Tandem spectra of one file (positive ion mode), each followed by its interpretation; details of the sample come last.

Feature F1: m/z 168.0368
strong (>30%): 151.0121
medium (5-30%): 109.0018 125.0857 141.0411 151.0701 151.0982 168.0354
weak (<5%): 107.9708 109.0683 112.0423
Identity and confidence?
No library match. Candidate ion formulas, none certain: C4H7N3NaO3+, score 0.12. Elutes at 13.6 min.

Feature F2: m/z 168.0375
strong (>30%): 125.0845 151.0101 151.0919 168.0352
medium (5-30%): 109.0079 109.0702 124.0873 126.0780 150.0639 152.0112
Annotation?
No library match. No confident formula. Mass differences fit NH3 to 151.0101. Elutes at 13.6 min.

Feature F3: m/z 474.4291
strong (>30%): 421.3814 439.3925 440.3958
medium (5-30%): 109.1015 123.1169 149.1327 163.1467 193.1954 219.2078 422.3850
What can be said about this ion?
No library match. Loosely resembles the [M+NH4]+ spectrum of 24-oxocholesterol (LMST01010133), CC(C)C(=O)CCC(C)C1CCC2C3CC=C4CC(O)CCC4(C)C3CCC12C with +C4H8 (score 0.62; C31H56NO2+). Candidate ion formulas, none certain: C31H56NO2+, score 0.75. The first would be C31H55NO2 as [M+H]+. Under C31H56NO2+: fragments: 439.3925 C31H51O+, 421.3814 C31H49+, 219.2078 C16H27+, 193.1954 C14H25+, 163.1467 C12H19+, 149.1327 C11H17+, 123.1169 C9H15+, 109.1015 C8H13+. Mass differences fit H2O + NH3 to 439.3925. Elutes at 13.7 min.

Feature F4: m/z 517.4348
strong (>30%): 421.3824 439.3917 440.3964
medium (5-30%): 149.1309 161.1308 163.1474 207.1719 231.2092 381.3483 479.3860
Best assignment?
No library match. Candidate ion formulas, none certain: C32H57N2O3+, score 0.39. Elutes at 13.7 min.

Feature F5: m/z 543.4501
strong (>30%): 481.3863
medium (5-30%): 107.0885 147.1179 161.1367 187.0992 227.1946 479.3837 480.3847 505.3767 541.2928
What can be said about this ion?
Best ion formula, uncertain: C34H59N2O3+. Another ion of the same compound would help confirm this. Elutes at 13.8 min.
Annotated peaks: 147.1179: C11H15+; 479.3837: C33H51O2+; 480.3847: C32H50NO2+

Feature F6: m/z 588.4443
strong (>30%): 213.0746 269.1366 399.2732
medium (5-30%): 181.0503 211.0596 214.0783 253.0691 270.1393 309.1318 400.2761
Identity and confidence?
Ion C32H62NO8+, likely [M+NH4]+ of C32H58O8; structure open. This scan alone may not settle the call. Elutes at 13.8 min.
Annotated peaks: 181.0503: C9H9O4+; 211.0596: C10H11O5+; 213.0746: C10H13O5+; 253.0691: C12H13O6+; 269.1366: C14H21O5+; 309.1318: C16H21O6+; 399.2732: C22H39O6+
Structure candidates for C32H58O8 [M+NH4]+, most likely first: tris(2-ethylhexyl) 2-acetyloxypropane-1,2,3-tricarboxylate, CCCCC(CC)COC(=O)CC(CC(=O)OCC(CC)CCCC)(OC(C)=O)C(=O)OCC(CC)CCCC, p=18%; something else, p=82%

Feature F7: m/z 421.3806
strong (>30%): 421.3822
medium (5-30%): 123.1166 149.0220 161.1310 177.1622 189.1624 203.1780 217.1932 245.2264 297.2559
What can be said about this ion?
Ion formula C31H49+; adduct and structure open. Elutes at 13.8 min.
Annotated peaks: 123.1166: C9H15+; 161.1310: C12H17+; 177.1622: C13H21+; 189.1624: C14H21+; 203.1780: C15H23+; 217.1932: C16H25+; 245.2264: C18H29+; 297.2559: C22H33+; 421.3822: C31H49+ precursor

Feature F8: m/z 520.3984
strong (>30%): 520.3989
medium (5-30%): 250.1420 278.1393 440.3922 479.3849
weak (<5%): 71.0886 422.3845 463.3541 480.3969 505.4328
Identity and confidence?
Ion formula C31H54NO5+; adduct and structure open. This scan alone may not settle the call. Elutes at 13.8 min.
Annotated peaks: 250.1420: C14H20NO3+; 278.1393: C15H20NO4+; 440.3922: C30H50NO+; 520.3989: C31H54NO5+ precursor

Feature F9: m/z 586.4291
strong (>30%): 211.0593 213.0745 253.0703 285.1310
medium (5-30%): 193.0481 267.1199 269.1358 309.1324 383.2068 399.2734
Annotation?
Best ion formula, uncertain: C32H60NO8+. Elutes at 13.8 min.
Annotated peaks: 193.0481: C10H9O4+; 211.0593: C10H11O5+; 213.0745: C10H13O5+; 253.0703: C12H13O6+; 267.1199: C14H19O5+; 269.1358: C14H21O5+; 285.1310: C14H21O6+; 309.1324: C16H21O6+; 399.2734: C22H39O6+

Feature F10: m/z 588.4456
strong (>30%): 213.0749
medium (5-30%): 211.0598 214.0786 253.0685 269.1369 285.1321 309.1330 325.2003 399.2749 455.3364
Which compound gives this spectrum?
Ion C32H62NO8+, likely [M+NH4]+ of C32H58O8; structure open. This scan alone may not settle the call. Elutes at 13.9 min.
Annotated peaks: 211.0598: C10H11O5+; 213.0749: C10H13O5+; 253.0685: C12H13O6+; 269.1369: C14H21O5+; 285.1321: C14H21O6+; 309.1330: C16H21O6+; 399.2749: C22H39O6+; 455.3364: C26H47O6+
Structure candidates for C32H58O8 [M+NH4]+, most likely first: tris(2-ethylhexyl) 2-acetyloxypropane-1,2,3-tricarboxylate, CCCCC(CC)COC(=O)CC(CC(=O)OCC(CC)CCCC)(OC(C)=O)C(=O)OCC(CC)CCCC, p=21%; something else, p=79%

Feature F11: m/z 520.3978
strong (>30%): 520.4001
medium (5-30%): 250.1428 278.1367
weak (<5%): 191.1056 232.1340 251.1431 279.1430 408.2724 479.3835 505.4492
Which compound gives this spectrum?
Best ion formula, uncertain: C31H54NO5+. This scan alone may not settle the call. Elutes at 13.9 min.
Annotated peaks: 191.1056: C12H15O2+; 232.1340: C14H18NO2+; 250.1428: C14H20NO3+; 251.1431: C18H19O+; 278.1367: C15H20NO4+; 408.2724: C23H38NO5+; 520.4001: C31H54NO5+ precursor

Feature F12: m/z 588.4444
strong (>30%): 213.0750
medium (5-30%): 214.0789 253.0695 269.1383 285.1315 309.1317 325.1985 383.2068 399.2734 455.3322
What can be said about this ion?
Ion C32H62NO8+, likely [M+NH4]+ of C32H58O8; structure open. This scan alone may not settle the call. Elutes at 13.9 min.
Annotated peaks: 213.0750: C10H13O5+; 253.0695: C12H13O6+; 269.1383: C14H21O5+; 285.1315: C14H21O6+; 309.1317: C16H21O6+; 399.2734: C22H39O6+; 455.3322: C26H47O6+
Structure candidates for C32H58O8 [M+NH4]+, most likely first: tris(2-ethylhexyl) 2-acetyloxypropane-1,2,3-tricarboxylate, CCCCC(CC)COC(=O)CC(CC(=O)OCC(CC)CCCC)(OC(C)=O)C(=O)OCC(CC)CCCC, p=21%; something else, p=79%

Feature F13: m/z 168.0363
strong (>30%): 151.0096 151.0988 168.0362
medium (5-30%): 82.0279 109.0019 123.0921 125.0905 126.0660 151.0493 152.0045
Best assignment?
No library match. No confident formula. Mass differences fit NH3 to 151.0096. Elutes at 13.9 min.

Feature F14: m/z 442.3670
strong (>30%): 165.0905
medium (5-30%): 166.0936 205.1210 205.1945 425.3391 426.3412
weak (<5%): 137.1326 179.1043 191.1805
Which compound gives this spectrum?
Tentatively alpha-Tocotrienol, CC(C)=CCCC(C)=CCCC(C)=CCCC1(C)CCc2c(C)c(O)c(C)c(C)c2O1 or a related isomer (C29H44O2, [M+NH4]+). Likely class: Prenol lipids. Elutes at 13.9 min.
Annotated peaks: 137.1326: C10H17+; 165.0905: C10H13O2+; 179.1043: C11H15O2+; 205.1210: C13H17O2+; 205.1945: C15H25+; 425.3391: C29H45O2+
Structure candidates for C29H44O2 [M+NH4]+, most likely first: alpha-Tocotrienol, CC(C)=CCCC(C)=CCCC(C)=CCCC1(C)CCc2c(C)c(O)c(C)c(C)c2O1, p=48%; COc1cc2c(c(C)c1C)OC(C)(CCC=C(C)CCC=C(C)CCC=C(C)C)CC2, p=3%; something else, p=49%

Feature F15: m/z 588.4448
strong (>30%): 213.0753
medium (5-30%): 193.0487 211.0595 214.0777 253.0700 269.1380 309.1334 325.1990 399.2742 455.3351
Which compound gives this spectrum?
Ion C32H62NO8+, likely [M+NH4]+ of C32H58O8; structure open. Elutes at 13.9 min.
Annotated peaks: 193.0487: C10H9O4+; 211.0595: C10H11O5+; 213.0753: C10H13O5+; 253.0700: C12H13O6+; 269.1380: C14H21O5+; 309.1334: C16H21O6+; 399.2742: C22H39O6+; 455.3351: C26H47O6+
Structure candidates for C32H58O8 [M+NH4]+, most likely first: tris(2-ethylhexyl) 2-acetyloxypropane-1,2,3-tricarboxylate, CCCCC(CC)COC(=O)CC(CC(=O)OCC(CC)CCCC)(OC(C)=O)C(=O)OCC(CC)CCCC, p=29%; something else, p=71%

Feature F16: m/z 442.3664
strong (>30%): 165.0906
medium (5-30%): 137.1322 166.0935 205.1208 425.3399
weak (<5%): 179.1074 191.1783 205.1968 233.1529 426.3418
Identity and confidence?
Tentatively alpha-Tocotrienol, CC(C)=CCCC(C)=CCCC(C)=CCCC1(C)CCc2c(C)c(O)c(C)c(C)c2O1 or a related isomer (C29H44O2, [M+NH4]+). Likely class: Prenol lipids. Elutes at 13.9 min.
Annotated peaks: 137.1322: C10H17+; 165.0906: C10H13O2+; 205.1208: C13H17O2+; 205.1968: C15H25+; 233.1529: C15H21O2+; 425.3399: C29H45O2+
Structure candidates for C29H44O2 [M+NH4]+, most likely first: alpha-Tocotrienol, CC(C)=CCCC(C)=CCCC(C)=CCCC1(C)CCc2c(C)c(O)c(C)c(C)c2O1, p=48%; COc1cc2c(c(C)c1C)OC(C)(CCC=C(C)CCC=C(C)CCC=C(C)C)CC2, p=3%; something else, p=49%

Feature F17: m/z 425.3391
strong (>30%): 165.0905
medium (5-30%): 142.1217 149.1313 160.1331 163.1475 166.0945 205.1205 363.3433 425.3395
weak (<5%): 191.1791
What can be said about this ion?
Tentatively alpha-Tocotrienol, CC(C)=CCCC(C)=CCCC(C)=CCCC1(C)CCc2c(C)c(O)c(C)c(C)c2O1 or a related isomer (C29H44O2, [M+H]+). Likely class: Prenol lipids. Elutes at 13.9 min.
Annotated peaks: 149.1313: C11H17+; 163.1475: C12H19+; 165.0905: C10H13O2+; 205.1205: C13H17O2+; 425.3395: C29H45O2+ precursor
Structure candidates for C29H44O2 [M+H]+, most likely first: alpha-Tocotrienol, CC(C)=CCCC(C)=CCCC(C)=CCCC1(C)CCc2c(C)c(O)c(C)c(C)c2O1, p=37%; C=C(CCC=C(C)CCC=C(C)CCC=C(C)C)CCc1c(C)c(O)c(C)c(C)c1O, p=8%; COc1cc2c(c(C)c1C)OC(C)(CCC=C(C)CCC=C(C)CCC=C(C)C)CC2, p=4%; something else, p=51%

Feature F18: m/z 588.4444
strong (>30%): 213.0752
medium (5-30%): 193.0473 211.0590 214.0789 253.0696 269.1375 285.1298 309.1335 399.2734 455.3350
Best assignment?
Ion C32H62NO8+, likely [M+NH4]+ of C32H58O8; structure open. Elutes at 13.9 min.
Annotated peaks: 193.0473: C10H9O4+; 211.0590: C10H11O5+; 213.0752: C10H13O5+; 253.0696: C12H13O6+; 269.1375: C14H21O5+; 309.1335: C16H21O6+; 399.2734: C22H39O6+; 455.3350: C26H47O6+
Structure candidates for C32H58O8 [M+NH4]+, most likely first: tris(2-ethylhexyl) 2-acetyloxypropane-1,2,3-tricarboxylate, CCCCC(CC)COC(=O)CC(CC(=O)OCC(CC)CCCC)(OC(C)=O)C(=O)OCC(CC)CCCC, p=29%; something else, p=71%

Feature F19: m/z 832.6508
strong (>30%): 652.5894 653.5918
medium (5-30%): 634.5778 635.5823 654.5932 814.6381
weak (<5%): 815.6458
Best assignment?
Ion C46H90NO11+, likely [M+H]+ of C46H89NO11; structure open. Likely class: Sphingolipids. Elutes at 13.9 min.
Annotated peaks: 634.5778: C40H76NO4+; 652.5894: C40H78NO5+; 814.6381: C46H88NO10+

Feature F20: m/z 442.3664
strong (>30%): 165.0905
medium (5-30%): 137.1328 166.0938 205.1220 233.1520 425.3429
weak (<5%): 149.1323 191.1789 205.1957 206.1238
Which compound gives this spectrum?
Tentatively alpha-Tocotrienol, CC(C)=CCCC(C)=CCCC(C)=CCCC1(C)CCc2c(C)c(O)c(C)c(C)c2O1 or a related isomer (C29H44O2, [M+NH4]+). Likely class: Prenol lipids. Elutes at 13.9 min.
Annotated peaks: 137.1328: C10H17+; 149.1323: C11H17+; 165.0905: C10H13O2+; 191.1789: C14H23+; 205.1220: C13H17O2+; 205.1957: C15H25+; 233.1520: C15H21O2+; 425.3429: C29H45O2+
Structure candidates for C29H44O2 [M+NH4]+, most likely first: alpha-Tocotrienol, CC(C)=CCCC(C)=CCCC(C)=CCCC1(C)CCc2c(C)c(O)c(C)c(C)c2O1, p=48%; COc1cc2c(c(C)c1C)OC(C)(CCC=C(C)CCC=C(C)CCC=C(C)C)CC2, p=3%; something else, p=49%

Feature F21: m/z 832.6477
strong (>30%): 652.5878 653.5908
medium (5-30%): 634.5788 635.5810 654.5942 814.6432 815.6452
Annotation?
Ion C46H90NO11+, likely [M+H]+ of C46H89NO11; structure open. Likely class: Sphingolipids. Elutes at 14.0 min.
Annotated peaks: 634.5788: C40H76NO4+; 652.5878: C40H78NO5+; 814.6432: C46H88NO10+

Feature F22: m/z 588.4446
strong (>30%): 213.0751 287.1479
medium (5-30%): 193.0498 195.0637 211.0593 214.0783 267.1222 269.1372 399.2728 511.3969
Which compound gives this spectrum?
Ion C32H62NO8+, likely [M+NH4]+ of C32H58O8; structure open. Elutes at 14.0 min.
Annotated peaks: 193.0498: C10H9O4+; 195.0637: C10H11O4+; 211.0593: C10H11O5+; 213.0751: C10H13O5+; 267.1222: C14H19O5+; 269.1372: C14H21O5+; 287.1479: C14H23O6+; 399.2728: C22H39O6+; 511.3969: C30H55O6+
Structure candidates for C32H58O8 [M+NH4]+, most likely first: tris(2-ethylhexyl) 2-acetyloxypropane-1,2,3-tricarboxylate, CCCCC(CC)COC(=O)CC(CC(=O)OCC(CC)CCCC)(OC(C)=O)C(=O)OCC(CC)CCCC, p=29%; something else, p=71%

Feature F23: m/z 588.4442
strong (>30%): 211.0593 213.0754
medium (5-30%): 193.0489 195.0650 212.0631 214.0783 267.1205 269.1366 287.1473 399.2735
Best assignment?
Ion C32H62NO8+, likely [M+NH4]+ of C32H58O8; structure open. Elutes at 14.0 min.
Annotated peaks: 193.0489: C10H9O4+; 195.0650: C10H11O4+; 211.0593: C10H11O5+; 213.0754: C10H13O5+; 267.1205: C14H19O5+; 269.1366: C14H21O5+; 287.1473: C14H23O6+; 399.2735: C22H39O6+
Structure candidates for C32H58O8 [M+NH4]+, most likely first: tris(2-ethylhexyl) 2-acetyloxypropane-1,2,3-tricarboxylate, CCCCC(CC)COC(=O)CC(CC(=O)OCC(CC)CCCC)(OC(C)=O)C(=O)OCC(CC)CCCC, p=29%; something else, p=71%

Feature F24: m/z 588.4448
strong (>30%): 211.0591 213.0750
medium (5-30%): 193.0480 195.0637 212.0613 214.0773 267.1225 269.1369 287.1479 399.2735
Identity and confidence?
Ion C32H62NO8+, likely [M+NH4]+ of C32H58O8; structure open. Elutes at 14.0 min.
Annotated peaks: 193.0480: C10H9O4+; 195.0637: C10H11O4+; 211.0591: C10H11O5+; 213.0750: C10H13O5+; 267.1225: C14H19O5+; 269.1369: C14H21O5+; 287.1479: C14H23O6+; 399.2735: C22H39O6+
Structure candidates for C32H58O8 [M+NH4]+, most likely first: tris(2-ethylhexyl) 2-acetyloxypropane-1,2,3-tricarboxylate, CCCCC(CC)COC(=O)CC(CC(=O)OCC(CC)CCCC)(OC(C)=O)C(=O)OCC(CC)CCCC, p=29%; something else, p=71%

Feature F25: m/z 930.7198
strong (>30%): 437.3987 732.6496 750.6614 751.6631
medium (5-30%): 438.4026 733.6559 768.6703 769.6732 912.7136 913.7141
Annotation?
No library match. No confident formula. Mass differences fit H2O to 912.7136, C6H10O5 to 768.6703, C6H12O6 to 750.6614. Elutes at 14.1 min.

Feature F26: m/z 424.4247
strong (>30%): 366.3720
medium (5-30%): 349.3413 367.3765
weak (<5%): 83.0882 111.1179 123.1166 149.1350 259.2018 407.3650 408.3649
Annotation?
Best ion formula, uncertain: C26H54N3O+. Another ion of the same compound would help confirm this. Elutes at 14.1 min.
Annotated peaks: 111.1179: C8H15+; 366.3720: C24H48NO+

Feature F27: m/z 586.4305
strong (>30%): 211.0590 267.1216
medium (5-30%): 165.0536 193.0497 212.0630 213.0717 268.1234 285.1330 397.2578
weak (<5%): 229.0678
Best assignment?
Best ion formula, uncertain: C32H60NO8+. Elutes at 14.1 min.
Annotated peaks: 165.0536: C9H9O3+; 193.0497: C10H9O4+; 211.0590: C10H11O5+; 213.0717: C17H9+; 229.0678: C10H13O6+; 267.1216: C14H19O5+; 285.1330: C14H21O6+; 397.2578: C22H37O6+

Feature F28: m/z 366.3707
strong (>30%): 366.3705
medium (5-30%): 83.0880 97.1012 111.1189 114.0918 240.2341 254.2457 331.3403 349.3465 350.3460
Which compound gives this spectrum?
Probably FA 24:1 amide, C24H47NO, as [M+H]+. Elutes at 14.2 min.
Annotated peaks: 97.1012: C7H13+; 114.0918: C6H12NO+; 240.2341: C15H30NO+; 254.2457: C16H32NO+; 349.3465: C24H45O+; 366.3705: C24H48NO+ precursor

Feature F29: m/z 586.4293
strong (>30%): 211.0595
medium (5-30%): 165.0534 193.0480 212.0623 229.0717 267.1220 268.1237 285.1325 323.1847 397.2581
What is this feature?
Best ion formula, uncertain: C32H60NO8+. Elutes at 14.2 min.
Annotated peaks: 165.0534: C9H9O3+; 193.0480: C10H9O4+; 211.0595: C10H11O5+; 229.0717: C10H13O6+; 267.1220: C14H19O5+; 285.1325: C14H21O6+; 397.2581: C22H37O6+

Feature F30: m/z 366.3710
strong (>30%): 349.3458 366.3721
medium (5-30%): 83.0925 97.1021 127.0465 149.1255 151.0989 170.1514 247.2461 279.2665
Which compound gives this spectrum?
Best ion formula, uncertain: C24H48NO+. This scan alone may not settle the call. Elutes at 14.2 min.

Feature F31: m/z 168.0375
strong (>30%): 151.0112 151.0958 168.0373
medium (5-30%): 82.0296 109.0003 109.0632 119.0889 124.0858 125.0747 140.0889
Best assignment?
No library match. No confident formula. Mass differences fit NH3 to 151.0112. Elutes at 14.2 min.

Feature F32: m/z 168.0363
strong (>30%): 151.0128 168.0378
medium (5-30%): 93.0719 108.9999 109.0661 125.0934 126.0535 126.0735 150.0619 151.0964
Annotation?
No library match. Candidate ion formulas, none certain: C4H7N3NaO3+, score 0.09. Elutes at 14.2 min.

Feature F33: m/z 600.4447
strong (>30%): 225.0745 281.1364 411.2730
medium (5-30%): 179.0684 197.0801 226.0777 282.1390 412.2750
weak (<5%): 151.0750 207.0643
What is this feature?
Best ion formula, uncertain: C33H62NO8+. Elutes at 14.2 min.
Annotated peaks: 151.0750: C9H11O2+; 179.0684: C10H11O3+; 197.0801: C10H13O4+; 207.0643: C11H11O4+; 225.0745: C11H13O5+; 281.1364: C15H21O5+; 411.2730: C23H39O6+

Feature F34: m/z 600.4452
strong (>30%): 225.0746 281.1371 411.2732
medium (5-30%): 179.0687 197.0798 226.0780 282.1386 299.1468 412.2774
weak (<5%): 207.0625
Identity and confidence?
Best ion formula, uncertain: C33H62NO8+. Elutes at 14.3 min.
Annotated peaks: 179.0687: C10H11O3+; 197.0798: C10H13O4+; 207.0625: C11H11O4+; 225.0746: C11H13O5+; 281.1371: C15H21O5+; 299.1468: C15H23O6+; 411.2732: C23H39O6+

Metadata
Source given for the study: eudicotyledons
Acquired on: Maxis II q-TOF
Preparation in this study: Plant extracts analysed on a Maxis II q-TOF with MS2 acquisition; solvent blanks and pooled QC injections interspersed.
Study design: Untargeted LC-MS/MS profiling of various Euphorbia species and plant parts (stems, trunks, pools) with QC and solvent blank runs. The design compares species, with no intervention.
Material: main branch
Project: Various plant parts
Tags: Euphorbia, LC-MS
